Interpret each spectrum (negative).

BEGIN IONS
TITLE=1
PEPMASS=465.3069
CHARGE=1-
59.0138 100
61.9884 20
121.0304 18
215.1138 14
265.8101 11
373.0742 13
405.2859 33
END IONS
Losses from the precursor: C2H4O2 to 405.2859. RT = 1038 s Energy setting: 30.

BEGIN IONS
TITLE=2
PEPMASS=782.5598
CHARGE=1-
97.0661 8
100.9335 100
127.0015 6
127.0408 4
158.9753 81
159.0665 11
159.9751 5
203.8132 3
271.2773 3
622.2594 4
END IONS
Not annotated. RT = 1039 s Energy setting: 30.

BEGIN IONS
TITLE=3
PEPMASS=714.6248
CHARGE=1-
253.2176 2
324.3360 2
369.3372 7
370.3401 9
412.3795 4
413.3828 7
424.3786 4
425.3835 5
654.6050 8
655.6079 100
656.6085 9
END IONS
Ion formula C42H84NO7-; adduct and structure open. RT = 1039 s Energy setting: 30.

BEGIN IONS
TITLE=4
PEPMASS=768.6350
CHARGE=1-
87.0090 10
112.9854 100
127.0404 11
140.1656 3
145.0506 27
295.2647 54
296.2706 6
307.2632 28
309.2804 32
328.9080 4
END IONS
Not annotated. The spectrum may be mixed. RT = 1039 s Energy setting: 30.

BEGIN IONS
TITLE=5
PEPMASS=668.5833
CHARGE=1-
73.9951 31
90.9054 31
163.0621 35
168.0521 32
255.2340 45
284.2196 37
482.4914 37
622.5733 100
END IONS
Best ion formula, uncertain: C40H78NO6-. This scan alone may not settle the call. RT = 1039 s Energy setting: 30.

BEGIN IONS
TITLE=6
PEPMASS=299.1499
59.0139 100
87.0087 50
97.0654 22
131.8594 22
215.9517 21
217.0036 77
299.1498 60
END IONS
Best ion formula, uncertain: C15H23O6-. This scan alone may not settle the call. The spectrum may be mixed. RT = 1039 s Energy setting: 30.
Peaks:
  59.0139 = C2H3O2-
  87.0087 = C3H3O3-
  97.0654 = C6H9O-
  299.1498 = C15H23O6- precursor

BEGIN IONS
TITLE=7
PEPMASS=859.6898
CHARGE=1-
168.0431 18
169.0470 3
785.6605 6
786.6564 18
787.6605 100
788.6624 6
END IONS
Probably SM 41:1;O2, C46H93N2O6P, as [M+CH3COO]-. RT = 1039 s Energy setting: 30.
Peaks:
  168.0431 = C4H11NO4P-
  787.6605 = C46H92O7P- loss of C2H4N2O

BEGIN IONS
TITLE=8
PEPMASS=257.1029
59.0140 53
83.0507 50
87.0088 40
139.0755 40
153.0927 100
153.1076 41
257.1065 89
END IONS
Best ion formula, uncertain: C12H17O6-. The spectrum may be mixed. RT = 1039 s Energy setting: 30.
Peaks:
  59.0140 = C2H3O2- loss of C10H14O4
  83.0507 = C5H7O- loss of C7H10O5
  87.0088 = C3H3O3- loss of C9H14O3
  139.0755 = C8H11O2- loss of C4H6O4
  153.0927 = C9H13O2- loss of C3H4O4

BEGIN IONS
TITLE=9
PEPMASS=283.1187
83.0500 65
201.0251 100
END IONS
Ion formula C14H19O6-; adduct and structure open. This scan alone may not settle the call. The spectrum may be mixed. RT = 1039 s Energy setting: 30.

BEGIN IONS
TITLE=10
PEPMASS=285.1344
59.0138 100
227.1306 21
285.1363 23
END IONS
Ion formula C14H21O6-; adduct and structure open. This scan alone may not settle the call. The spectrum may be mixed. RT = 1040 s Energy setting: 30.
Peaks:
  59.0138 = C2H3O2-
  285.1363 = C14H21O6- precursor

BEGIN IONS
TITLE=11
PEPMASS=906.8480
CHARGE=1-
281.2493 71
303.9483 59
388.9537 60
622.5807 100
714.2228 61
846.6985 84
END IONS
Best ion formula, uncertain: C57H112NO6-. This scan alone may not settle the call. Much of the strong signal is not assigned to this ion. The spectrum may be mixed. RT = 1040 s Energy setting: 30.

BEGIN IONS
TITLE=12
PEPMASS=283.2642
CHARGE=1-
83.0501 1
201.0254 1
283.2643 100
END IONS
Ion formula C18H35O2-; adduct and structure open. This scan alone may not settle the call. RT = 1040 s Energy setting: 30.

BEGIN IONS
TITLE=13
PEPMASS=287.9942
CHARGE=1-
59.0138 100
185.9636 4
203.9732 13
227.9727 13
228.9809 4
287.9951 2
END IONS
Formula candidates: C8H8N3O5P2- 0.63. If right, neutral C8H9N3O5P2, [M-H]-. If C8H8N3O5P2-: fragments: 227.9727 C6H4N3O3P2-, 203.9732 C4H4N3O3P2-, 59.0138 C2H3O2-. Losses from the precursor: C2H4O2 to 227.9727. RT = 1040 s Energy setting: 30.

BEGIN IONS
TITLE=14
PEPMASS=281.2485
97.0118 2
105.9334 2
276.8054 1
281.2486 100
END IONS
Best ion formula, uncertain: C18H33O2-. This scan alone may not settle the call. RT = 1040 s Energy setting: 30.

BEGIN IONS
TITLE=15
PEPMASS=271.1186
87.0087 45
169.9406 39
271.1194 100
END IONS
Ion formula C13H19O6-; adduct and structure open. This scan alone may not settle the call. RT = 1040 s Energy setting: 30.
Peaks:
  87.0087 = C3H3O3- loss of C10H16O3
  271.1194 = C13H19O6- precursor

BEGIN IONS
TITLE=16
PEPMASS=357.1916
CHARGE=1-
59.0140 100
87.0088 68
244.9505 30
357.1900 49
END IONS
Best ion formula, uncertain: C18H29O7-. The spectrum may be mixed. RT = 1041 s Energy setting: 30.
Peaks:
  59.0140 = C2H3O2-
  87.0088 = C3H3O3-
  357.1900 = C18H29O7- precursor

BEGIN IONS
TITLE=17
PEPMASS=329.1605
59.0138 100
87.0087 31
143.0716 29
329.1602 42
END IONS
Best ion formula, uncertain: C16H25O7-. This scan alone may not settle the call. RT = 1041 s Energy setting: 30.
Peaks:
  59.0138 = C2H3O2-
  87.0087 = C3H3O3-
  143.0716 = C7H11O3- loss of C9H14O4
  329.1602 = C16H25O7- precursor

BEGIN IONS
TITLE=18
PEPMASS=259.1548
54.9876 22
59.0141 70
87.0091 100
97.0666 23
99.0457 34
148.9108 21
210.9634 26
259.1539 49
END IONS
Likely formula C12H22O3 ([M+HCOO]-, ion C13H23O5-). The spectrum may be mixed. RT = 1041 s Energy setting: 30.
Peaks:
  59.0141 = C2H3O2-
  87.0091 = C3H3O3- loss of C10H20O2
  97.0666 = C6H9O- loss of C7H14O4
  99.0457 = C5H7O2- loss of C8H16O3
  259.1539 = C13H23O5- precursor

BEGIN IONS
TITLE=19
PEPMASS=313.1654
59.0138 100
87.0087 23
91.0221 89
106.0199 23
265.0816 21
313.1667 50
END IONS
Best ion formula, uncertain: C16H25O6-. The spectrum may be mixed. RT = 1041 s Energy setting: 30.

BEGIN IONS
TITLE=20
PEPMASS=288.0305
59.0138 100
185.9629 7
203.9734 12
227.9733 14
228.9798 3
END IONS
Formula candidates: C11H12Cl2N3O2- 0.75. If right, neutral C11H13Cl2N3O2, [M-H]-. If C11H12Cl2N3O2-: fragment formulas: 227.9733 C8H4Cl2N3O-, 203.9734 C6H4Cl2N3O-, 185.9629 C6H2Cl2N3-, 59.0138 C2H3O2-. The spectrum may be mixed. RT = 1042 s Energy setting: 30.

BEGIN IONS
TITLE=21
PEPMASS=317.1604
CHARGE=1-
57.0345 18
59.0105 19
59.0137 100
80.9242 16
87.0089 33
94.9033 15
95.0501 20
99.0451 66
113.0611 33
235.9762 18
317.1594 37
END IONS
Ion formula C15H25O7-; adduct and structure open. This scan alone may not settle the call. RT = 1042 s Energy setting: 30.
Peaks:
  57.0345 = C3H5O-
  59.0137 = C2H3O2-
  87.0089 = C3H3O3-
  95.0501 = C6H7O-
  99.0451 = C5H7O2-
  113.0611 = C6H9O2-
  317.1594 = C15H25O7- precursor

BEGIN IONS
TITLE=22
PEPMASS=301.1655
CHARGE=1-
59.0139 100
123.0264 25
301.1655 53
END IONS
Ion formula C15H25O6-; adduct and structure open. This scan alone may not settle the call. The spectrum may be mixed. RT = 1042 s Energy setting: 30.
Peaks:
  59.0139 = C2H3O2-
  301.1655 = C15H25O6- precursor

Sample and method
Organism: Caenorhabditis elegans
Acquired on: Thermo Orbitrap ID-X Tribrid
Method: negative mode lipidomics, C18
Genotype: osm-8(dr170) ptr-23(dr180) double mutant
Material: whole worms (day 1 adults)
Time: day 1 adult
Medium: NGM plates with OP50, 51 mM NaCl
Run details: sample source: C.Elegans tissue
Project: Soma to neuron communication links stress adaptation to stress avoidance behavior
